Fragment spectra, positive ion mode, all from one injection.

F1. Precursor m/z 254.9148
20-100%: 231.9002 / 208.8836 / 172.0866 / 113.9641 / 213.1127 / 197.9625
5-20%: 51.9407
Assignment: Reads as inorganic or metal-containing ion. Confidence 0.65. Retention time: 362 s.

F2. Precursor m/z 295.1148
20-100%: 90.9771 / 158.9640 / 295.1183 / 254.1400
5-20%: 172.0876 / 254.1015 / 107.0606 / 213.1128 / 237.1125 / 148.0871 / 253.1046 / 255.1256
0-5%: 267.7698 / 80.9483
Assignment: Fragments with one fitting formula: 148.0871 C8H10N3+, 107.0606 C6H7N2+. Retention time: 828 s.

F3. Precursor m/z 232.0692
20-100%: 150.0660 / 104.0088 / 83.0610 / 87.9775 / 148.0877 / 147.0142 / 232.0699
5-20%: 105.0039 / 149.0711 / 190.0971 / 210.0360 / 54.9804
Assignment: Fragments with one fitting formula: 149.0711 C8H9N2O+, 148.0877 C8H10N3+, 83.0610 C4H7N2+. Retention time: 309 s.

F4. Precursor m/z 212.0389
20-100%: 152.0066 [C3H3N3NaO3+] / 169.0800 / 195.0122 [C4H4N4NaO4+]
5-20%: 83.0223 / 168.0764 / 151.0696 / 153.0102 / 119.9574 / 69.9033
Assignment: C4H7N5NaO4+; most likely C4H7N5O4 as [M+Na]+. No structure assigned. Confidence 0.88. Retention time: 752 s.
Chance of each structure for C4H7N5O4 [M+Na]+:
- tetrauret, NC(=O)NC(=O)NC(=O)NC(N)=O (10%)
- not listed (90%)

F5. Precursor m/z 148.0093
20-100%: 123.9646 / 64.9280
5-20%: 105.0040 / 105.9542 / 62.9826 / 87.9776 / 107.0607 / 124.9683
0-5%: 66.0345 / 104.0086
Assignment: Reads as inorganic or metal-containing ion. Confidence 0.80. Retention time: 821 s.

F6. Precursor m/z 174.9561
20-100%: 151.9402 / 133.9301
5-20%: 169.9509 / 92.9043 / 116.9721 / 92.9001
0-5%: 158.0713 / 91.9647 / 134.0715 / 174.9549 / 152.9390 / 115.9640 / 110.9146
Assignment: Reads as inorganic or metal-containing ion. Confidence 0.80. Retention time: 358 s.

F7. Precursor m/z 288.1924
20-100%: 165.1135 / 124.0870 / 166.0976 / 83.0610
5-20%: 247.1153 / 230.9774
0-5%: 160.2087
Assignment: Fragments with one fitting formula: 165.1135 C8H13N4+, 124.0870 C6H10N3+, 83.0610 C4H7N2+. Retention time: 356 s.

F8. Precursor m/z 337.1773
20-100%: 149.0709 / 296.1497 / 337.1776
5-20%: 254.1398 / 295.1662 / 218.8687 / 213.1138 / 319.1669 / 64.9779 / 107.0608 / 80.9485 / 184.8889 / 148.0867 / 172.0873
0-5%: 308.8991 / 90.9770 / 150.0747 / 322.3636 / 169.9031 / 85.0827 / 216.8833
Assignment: Fragments with one fitting formula: 172.0873 C10H10N3+, 149.0709 C8H9N2O+, 107.0608 C6H7N2+. Retention time: 354 s.

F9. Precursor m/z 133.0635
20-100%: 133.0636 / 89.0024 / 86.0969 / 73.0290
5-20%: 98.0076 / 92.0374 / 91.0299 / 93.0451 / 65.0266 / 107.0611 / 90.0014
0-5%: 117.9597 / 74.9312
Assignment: Fragments with one fitting formula: 93.0451 C5H5N2+. Retention time: 813 s.

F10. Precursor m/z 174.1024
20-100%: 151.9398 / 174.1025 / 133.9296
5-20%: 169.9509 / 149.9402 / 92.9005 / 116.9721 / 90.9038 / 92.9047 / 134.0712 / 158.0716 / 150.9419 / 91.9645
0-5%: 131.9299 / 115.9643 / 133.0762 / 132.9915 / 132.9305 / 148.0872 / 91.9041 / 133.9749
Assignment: Tentative composition C10H12N3+. The call may need more than this one scan. Much of the strong signal is not assigned to this ion. Retention time: 357 s.

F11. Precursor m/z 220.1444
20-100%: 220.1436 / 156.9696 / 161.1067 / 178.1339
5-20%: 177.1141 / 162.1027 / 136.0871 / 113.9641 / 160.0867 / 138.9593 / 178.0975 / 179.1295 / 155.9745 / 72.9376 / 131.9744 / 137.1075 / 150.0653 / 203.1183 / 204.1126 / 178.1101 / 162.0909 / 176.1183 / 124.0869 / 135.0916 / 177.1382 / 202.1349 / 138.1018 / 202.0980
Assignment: Tentative composition C12H18N3O+. The call may need more than this one scan. Retention time: 829 s.

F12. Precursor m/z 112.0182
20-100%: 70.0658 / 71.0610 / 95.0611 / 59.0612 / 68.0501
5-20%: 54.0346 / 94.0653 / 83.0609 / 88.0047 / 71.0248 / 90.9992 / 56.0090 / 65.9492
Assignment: No confident match or formula. Retention time: 800 s.

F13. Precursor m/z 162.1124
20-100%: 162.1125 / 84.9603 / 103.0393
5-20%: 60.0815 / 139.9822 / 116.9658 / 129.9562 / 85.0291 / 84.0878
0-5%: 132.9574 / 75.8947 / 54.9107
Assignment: The ion is C7H16NO3+. Retention time: 17 s.

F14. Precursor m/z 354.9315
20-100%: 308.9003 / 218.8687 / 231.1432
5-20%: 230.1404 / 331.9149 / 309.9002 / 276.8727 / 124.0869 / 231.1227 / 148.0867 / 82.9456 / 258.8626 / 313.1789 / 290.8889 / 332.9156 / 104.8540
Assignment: Reads as inorganic or metal-containing ion. Confidence 0.80. Retention time: 355 s.

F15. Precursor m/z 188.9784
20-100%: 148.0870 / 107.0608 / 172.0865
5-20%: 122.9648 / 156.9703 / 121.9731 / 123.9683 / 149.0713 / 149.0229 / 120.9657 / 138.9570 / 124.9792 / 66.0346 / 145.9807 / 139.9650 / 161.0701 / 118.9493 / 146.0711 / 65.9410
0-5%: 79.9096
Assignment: Not annotated. Retention time: 360 s.

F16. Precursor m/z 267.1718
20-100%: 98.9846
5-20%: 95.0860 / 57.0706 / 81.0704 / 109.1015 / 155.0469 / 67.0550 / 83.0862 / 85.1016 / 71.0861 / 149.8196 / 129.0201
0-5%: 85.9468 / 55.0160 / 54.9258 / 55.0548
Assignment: Fragments with one fitting formula: 109.1015 C8H13+, 95.0860 C7H11+, 85.1016 C6H13+, 83.0862 C6H11+, 81.0704 C6H9+, 71.0861 C5H11+. Ranked ion formulas (unconfirmed): C12H28O4P+, score 0.47; C17H24NaO+, score 0.13. Retention time: 153 s.

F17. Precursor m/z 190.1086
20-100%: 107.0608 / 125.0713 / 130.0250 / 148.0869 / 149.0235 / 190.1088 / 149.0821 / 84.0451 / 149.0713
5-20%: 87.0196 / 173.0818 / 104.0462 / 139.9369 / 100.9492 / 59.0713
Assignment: Tentative composition C9H12N5+. Retention time: 751 s.

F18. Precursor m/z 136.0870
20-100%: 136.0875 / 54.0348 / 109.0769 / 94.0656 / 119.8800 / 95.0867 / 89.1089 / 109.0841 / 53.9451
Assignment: C7H10N3+; most likely C7H9N3 as [M+H]+. No structure assigned. Retention time: 669 s.

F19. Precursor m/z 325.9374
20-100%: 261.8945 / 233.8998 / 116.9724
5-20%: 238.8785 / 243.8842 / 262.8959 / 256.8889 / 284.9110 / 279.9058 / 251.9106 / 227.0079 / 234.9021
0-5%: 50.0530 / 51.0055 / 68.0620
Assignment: Reads as inorganic or metal-containing ion. Confidence 0.80. Retention time: 766 s.

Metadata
Mass spectrometer: Q Exactive
Study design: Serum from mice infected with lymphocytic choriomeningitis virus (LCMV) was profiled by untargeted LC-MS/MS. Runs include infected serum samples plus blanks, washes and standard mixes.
Run type: blank
Method: C18 RP UHPLC, Q Exactive, positive mode
Data set: Lab Serum Samples 11122019
Keywords: Mouse, serum
MassIVE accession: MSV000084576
